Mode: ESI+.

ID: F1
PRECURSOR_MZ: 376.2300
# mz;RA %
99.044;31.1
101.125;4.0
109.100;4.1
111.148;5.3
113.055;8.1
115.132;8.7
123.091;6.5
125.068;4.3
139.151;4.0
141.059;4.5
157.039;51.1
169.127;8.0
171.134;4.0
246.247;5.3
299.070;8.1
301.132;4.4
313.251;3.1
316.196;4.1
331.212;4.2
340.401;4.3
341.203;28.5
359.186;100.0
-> By mass alone: 123.091 C7H11N2+, 99.044 C5H7O2+. No confident formula. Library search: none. It comes off at 177 s.

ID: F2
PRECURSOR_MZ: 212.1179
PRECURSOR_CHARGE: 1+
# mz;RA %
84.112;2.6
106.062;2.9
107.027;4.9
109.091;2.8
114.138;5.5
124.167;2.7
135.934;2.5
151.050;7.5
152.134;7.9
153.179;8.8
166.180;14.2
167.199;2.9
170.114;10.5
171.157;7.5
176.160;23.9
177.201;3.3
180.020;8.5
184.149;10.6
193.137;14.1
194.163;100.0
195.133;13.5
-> Tentative composition C13H14N3+. This scan alone may not settle the call. It comes off at 178 s.

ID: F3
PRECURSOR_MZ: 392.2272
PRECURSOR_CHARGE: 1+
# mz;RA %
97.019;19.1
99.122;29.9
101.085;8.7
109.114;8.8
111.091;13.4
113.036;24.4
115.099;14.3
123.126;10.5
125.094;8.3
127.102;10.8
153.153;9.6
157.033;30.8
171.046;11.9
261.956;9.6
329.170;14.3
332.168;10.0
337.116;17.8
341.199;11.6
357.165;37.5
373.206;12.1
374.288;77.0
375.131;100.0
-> Tentative composition C19H30N5O4+. This scan alone may not settle the call. Much of the strong signal is not assigned to this ion. It comes off at 179 s.

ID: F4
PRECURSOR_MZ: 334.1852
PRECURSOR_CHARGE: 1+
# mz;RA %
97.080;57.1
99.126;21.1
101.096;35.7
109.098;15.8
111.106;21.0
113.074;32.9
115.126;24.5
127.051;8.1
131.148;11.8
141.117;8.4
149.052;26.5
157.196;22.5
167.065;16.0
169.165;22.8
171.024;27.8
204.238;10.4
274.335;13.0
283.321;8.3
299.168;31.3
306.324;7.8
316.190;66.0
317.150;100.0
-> Ion formula C15H28NO7+; adduct and structure open. This scan alone may not settle the call. Much of the strong signal is not assigned to this ion. It comes off at 182 s.

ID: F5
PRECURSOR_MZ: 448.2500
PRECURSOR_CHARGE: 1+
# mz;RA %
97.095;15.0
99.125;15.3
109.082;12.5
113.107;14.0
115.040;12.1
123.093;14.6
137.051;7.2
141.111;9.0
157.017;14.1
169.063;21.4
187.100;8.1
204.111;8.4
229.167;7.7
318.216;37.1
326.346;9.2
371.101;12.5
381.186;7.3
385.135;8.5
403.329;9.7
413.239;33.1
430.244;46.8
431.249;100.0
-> By mass alone: 113.107 C6H13N2+. No confident formula. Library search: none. It comes off at 184 s.

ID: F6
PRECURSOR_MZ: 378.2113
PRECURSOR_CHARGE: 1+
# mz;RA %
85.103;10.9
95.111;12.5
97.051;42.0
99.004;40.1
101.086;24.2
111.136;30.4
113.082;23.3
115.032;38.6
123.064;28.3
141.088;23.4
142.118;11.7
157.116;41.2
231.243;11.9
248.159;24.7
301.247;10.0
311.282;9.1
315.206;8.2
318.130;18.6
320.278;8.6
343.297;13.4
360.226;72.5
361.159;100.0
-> By mass alone: 113.082 C4H9N4+, 97.051 C3H5N4+. No confident formula. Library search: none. It comes off at 186 s.

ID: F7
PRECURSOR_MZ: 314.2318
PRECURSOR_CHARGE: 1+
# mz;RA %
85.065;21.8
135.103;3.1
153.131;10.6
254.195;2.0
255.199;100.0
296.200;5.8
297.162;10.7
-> Ion formula C17H32NO4+; adduct and structure open. This scan alone may not settle the call. It comes off at 190 s.

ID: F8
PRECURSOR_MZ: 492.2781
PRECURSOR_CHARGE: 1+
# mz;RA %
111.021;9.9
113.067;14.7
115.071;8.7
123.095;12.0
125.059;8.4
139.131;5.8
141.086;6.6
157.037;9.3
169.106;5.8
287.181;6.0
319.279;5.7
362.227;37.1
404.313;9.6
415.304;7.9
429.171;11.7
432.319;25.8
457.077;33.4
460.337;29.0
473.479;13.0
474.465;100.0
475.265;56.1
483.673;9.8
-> Tentative composition C23H42NO10+. This scan alone may not settle the call. It comes off at 191 s.

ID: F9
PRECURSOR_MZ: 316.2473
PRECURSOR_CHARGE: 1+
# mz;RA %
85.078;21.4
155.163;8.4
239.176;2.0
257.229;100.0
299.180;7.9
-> Tentative composition C17H34NO4+. This scan alone may not settle the call. It comes off at 206 s.

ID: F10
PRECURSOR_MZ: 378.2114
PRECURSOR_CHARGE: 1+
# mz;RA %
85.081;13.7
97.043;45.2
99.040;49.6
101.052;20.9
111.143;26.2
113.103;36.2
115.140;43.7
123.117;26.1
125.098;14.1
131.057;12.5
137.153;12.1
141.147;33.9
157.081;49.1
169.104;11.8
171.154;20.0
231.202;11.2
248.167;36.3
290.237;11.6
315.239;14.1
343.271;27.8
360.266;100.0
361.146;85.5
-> Tentative composition C17H32NO8+. This scan alone may not settle the call. Much of the strong signal is not assigned to this ion. It comes off at 206 s.

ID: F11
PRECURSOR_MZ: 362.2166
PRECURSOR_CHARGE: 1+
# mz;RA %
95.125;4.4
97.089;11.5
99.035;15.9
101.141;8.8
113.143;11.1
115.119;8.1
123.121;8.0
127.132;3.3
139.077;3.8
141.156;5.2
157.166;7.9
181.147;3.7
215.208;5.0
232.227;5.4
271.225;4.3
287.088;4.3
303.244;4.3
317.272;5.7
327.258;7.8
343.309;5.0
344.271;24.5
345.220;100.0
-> Ion formula C17H32NO7+; adduct and structure open. This scan alone may not settle the call. It comes off at 207 s.

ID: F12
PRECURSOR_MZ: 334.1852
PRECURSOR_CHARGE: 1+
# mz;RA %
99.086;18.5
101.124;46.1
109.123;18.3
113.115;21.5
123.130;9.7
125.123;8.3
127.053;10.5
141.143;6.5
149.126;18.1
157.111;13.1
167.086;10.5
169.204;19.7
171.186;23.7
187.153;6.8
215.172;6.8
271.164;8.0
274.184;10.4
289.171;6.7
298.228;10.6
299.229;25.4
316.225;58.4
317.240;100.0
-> Ion formula C15H28NO7+; adduct and structure open. This scan alone may not settle the call. Much of the strong signal is not assigned to this ion. It comes off at 208 s.

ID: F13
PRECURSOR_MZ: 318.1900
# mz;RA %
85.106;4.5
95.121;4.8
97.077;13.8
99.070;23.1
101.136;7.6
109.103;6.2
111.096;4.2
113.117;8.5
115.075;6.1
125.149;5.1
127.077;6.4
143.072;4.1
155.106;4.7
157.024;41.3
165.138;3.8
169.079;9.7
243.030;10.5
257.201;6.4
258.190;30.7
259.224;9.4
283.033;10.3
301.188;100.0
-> Ion formula C15H28NO6+; adduct and structure open. This scan alone may not settle the call. It comes off at 209 s.

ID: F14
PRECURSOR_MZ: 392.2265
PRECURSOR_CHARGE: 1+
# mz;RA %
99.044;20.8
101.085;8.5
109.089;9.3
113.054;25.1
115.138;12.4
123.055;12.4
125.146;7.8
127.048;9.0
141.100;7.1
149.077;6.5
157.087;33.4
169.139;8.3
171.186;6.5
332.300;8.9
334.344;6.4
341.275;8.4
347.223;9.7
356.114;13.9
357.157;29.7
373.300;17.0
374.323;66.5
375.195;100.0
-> By mass alone: 171.186 C10H23N2+, 123.055 C6H7N2O+, 99.044 C5H7O2+. No confident formula. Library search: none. It comes off at 214 s.

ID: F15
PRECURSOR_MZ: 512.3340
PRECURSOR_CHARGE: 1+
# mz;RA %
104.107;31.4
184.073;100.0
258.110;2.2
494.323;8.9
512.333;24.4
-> A weak lead: LPC 16:0;O, C24H50NO8P, [M+H]+. It comes off at 217 s.
Peaks: 104.107 = C5H14NO+ | 184.073 = C5H15NO4P+ | 494.323 = C24H49NO7P+ loss of H2O | 512.333 = C24H51NO8P+ precursor

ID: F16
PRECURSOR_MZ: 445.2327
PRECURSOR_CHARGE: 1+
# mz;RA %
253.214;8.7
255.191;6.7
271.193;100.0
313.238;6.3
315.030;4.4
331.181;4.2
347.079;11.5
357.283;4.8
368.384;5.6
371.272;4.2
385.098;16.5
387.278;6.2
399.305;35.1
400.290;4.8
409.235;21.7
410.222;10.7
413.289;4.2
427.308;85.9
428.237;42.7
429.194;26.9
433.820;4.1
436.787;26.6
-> Tentative composition C24H33N2O6+. This scan alone may not settle the call. It comes off at 220 s.

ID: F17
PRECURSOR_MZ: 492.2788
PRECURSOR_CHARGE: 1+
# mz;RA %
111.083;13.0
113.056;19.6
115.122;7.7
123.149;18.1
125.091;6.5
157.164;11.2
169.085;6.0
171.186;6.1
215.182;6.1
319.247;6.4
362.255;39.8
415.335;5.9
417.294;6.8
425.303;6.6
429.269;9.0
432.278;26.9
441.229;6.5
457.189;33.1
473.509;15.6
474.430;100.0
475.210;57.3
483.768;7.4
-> Ion formula C23H42NO10+; adduct and structure open. This scan alone may not settle the call. It comes off at 227 s.

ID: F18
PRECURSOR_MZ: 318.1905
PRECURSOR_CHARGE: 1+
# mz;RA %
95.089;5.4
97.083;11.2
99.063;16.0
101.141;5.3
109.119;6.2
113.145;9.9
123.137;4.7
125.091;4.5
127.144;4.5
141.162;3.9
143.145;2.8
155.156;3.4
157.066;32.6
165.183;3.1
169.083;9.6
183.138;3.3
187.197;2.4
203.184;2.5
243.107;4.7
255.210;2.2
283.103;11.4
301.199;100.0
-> Ion formula C15H28NO6+; adduct and structure open. This scan alone may not settle the call. Much of the strong signal is not assigned to this ion. It comes off at 232 s.

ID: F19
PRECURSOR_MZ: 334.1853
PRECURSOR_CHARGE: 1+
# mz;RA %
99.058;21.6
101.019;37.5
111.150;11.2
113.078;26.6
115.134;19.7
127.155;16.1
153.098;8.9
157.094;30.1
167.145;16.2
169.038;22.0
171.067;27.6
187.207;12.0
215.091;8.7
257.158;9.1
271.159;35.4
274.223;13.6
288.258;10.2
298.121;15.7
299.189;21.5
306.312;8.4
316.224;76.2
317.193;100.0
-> Ion formula C15H28NO7+; adduct and structure open. This scan alone may not settle the call. It comes off at 232 s.

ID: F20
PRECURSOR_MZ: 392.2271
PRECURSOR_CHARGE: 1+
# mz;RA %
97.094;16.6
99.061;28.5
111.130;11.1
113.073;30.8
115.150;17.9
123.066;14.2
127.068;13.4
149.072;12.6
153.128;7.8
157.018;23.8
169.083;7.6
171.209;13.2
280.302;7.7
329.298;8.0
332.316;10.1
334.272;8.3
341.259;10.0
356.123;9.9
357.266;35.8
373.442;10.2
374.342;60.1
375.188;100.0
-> Tentative composition C18H34NO8+. This scan alone may not settle the call. It comes off at 252 s.

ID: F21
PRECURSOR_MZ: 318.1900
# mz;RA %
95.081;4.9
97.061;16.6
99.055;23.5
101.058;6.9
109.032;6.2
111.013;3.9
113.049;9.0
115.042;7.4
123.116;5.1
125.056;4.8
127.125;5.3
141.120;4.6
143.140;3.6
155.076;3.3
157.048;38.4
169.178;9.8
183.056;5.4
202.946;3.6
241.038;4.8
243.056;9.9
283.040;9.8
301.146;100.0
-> Ion formula C15H28NO6+; adduct and structure open. This scan alone may not settle the call. Much of the strong signal is not assigned to this ion. It comes off at 258 s.

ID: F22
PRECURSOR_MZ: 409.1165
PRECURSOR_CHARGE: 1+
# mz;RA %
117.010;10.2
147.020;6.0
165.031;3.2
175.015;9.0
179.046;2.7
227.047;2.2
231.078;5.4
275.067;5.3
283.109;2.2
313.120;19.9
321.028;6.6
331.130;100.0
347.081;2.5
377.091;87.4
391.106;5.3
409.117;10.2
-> Reads as metal adduct ion. It comes off at 264 s.

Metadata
Organism or sample type: Homo sapiens
Mass spectrometer: LTQ Velos ETD
Preparation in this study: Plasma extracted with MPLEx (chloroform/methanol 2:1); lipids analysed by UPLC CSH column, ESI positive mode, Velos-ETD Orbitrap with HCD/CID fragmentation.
Method: LC-MS/MS lipidomics, positive mode
Material: blood plasma
Project: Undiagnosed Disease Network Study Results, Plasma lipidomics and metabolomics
